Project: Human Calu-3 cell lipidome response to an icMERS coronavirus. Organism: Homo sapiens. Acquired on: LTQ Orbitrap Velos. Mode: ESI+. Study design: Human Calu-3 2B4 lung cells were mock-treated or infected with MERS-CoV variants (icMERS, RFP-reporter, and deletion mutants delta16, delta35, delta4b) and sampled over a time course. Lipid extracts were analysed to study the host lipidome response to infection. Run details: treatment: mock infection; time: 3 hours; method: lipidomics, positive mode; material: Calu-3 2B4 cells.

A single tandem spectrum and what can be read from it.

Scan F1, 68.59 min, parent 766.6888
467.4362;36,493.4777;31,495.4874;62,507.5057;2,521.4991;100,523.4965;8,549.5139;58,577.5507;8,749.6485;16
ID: Tentative composition C47H92NO6+.
